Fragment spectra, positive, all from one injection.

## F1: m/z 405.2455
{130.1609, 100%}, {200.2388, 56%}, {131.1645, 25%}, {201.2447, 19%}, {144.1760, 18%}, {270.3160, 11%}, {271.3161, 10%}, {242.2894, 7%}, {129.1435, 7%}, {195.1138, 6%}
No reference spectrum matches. No formula scored well. By mass alone: 144.1760 C9H22N+, 130.1609 C8H20N+. Retention time: 13.5 min.

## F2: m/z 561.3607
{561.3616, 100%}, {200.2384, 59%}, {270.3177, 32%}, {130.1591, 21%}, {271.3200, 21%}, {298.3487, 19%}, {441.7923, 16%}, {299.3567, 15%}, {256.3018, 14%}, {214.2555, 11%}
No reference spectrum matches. No formula scored well. By mass alone: 130.1591 C8H20N+. Retention time: 13.6 min.

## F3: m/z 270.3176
{270.3164, 100%} = precursor, {186.2222, 42%} = C12H28N+ loss of C6H12, {187.2248, 6%}, {184.2057, 5%} = C12H26N+ loss of C6H14, {102.1280, 4%} = C6H16N+
Composition C18H40N+; not identified further. Class: Organonitrogen compounds. This scan alone may not settle the call. (p = 0.91). Retention time: 13.3 min.

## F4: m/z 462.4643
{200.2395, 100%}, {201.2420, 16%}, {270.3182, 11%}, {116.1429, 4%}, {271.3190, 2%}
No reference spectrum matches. Ranked ion formulas (unconfirmed): C31H60NO+ 0.70. Retention time: 13.3 min.

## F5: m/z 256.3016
{256.3012, 100%} = precursor, {144.1749, 23%} = C9H22N+, {186.2206, 7%} = C12H28N+ loss of C5H10, {145.1794, 5%}, {142.1678, 4%}, {172.2088, 3%}, {102.1287, 2%} = C6H16N+, {110.0461, 2%}, {201.1820, 2%}, {187.2284, 1%}
Ion formula probably C17H38N+. (p = 0.57). Retention time: 13.0 min.

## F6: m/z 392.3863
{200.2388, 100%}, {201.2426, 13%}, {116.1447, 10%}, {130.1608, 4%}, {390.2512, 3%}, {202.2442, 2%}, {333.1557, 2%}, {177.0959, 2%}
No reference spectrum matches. Ranked ion formulas (unconfirmed): C26H50NO+ 0.36. By mass alone: 116.1447 C7H18N+. Retention time: 13.8 min.

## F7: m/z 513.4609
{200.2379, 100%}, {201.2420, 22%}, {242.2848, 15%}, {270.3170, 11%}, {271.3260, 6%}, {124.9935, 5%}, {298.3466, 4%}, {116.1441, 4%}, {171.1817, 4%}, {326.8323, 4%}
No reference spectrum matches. Ranked ion formulas (unconfirmed): C30H61N2O4+ 0.27. Retention time: 13.0 min.

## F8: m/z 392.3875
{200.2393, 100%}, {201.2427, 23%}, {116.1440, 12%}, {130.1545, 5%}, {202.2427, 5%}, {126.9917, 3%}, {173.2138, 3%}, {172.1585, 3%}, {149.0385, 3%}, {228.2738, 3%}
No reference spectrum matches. Ranked ion formulas (unconfirmed): C26H50NO+ 0.47. By mass alone: 116.1440 C7H18N+. Retention time: 13.3 min.

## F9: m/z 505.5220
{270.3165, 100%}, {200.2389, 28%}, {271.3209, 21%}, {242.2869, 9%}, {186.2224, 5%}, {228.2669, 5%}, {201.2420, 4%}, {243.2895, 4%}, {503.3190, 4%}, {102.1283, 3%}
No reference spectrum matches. Ranked ion formulas (unconfirmed): C32H65N4+ 0.12. Retention time: 13.7 min.

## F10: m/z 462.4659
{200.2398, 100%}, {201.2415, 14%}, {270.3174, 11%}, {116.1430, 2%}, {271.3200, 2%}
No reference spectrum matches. Ranked ion formulas (unconfirmed): C31H60NO+ 0.88. Retention time: 13.9 min.

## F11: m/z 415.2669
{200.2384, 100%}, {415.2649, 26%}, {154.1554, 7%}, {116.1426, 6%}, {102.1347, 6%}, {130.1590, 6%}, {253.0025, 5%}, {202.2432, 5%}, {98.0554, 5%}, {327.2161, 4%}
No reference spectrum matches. No formula scored well. By mass alone: 130.1590 C8H20N+, 116.1426 C7H18N+. Retention time: 13.1 min.

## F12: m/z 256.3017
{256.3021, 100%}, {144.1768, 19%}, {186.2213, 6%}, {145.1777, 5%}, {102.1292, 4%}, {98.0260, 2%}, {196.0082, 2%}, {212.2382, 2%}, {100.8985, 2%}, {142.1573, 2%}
Composition C17H38N+; not identified further. This scan alone may not settle the call. Retention time: 13.5 min.

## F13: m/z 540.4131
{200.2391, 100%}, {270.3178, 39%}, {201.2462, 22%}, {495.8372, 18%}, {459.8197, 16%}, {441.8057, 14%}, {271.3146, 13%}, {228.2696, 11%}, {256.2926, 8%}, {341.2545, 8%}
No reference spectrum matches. Ranked ion formulas (unconfirmed): C31H59NO4P+ 0.47. Retention time: 13.0 min.

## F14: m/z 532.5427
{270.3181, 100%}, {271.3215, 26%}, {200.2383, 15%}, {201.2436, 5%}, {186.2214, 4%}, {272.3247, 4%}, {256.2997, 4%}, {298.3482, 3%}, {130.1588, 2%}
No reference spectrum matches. Ranked ion formulas (unconfirmed): C36H70NO+ 0.62. If C36H70NO+: fragment formulas: 270.3181 C18H40N+, 186.2214 C12H28N+. Retention time: 13.8 min.

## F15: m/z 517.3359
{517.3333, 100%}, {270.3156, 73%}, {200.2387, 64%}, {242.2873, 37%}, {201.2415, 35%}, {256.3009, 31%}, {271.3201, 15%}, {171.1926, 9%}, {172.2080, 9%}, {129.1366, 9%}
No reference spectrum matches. No formula scored well. By mass alone: 172.2080 C11H26N+. Retention time: 12.9 min.

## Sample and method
MS platform: maXis
Run type: blank
Data set: Cave Bacteria Metabolic Profiling
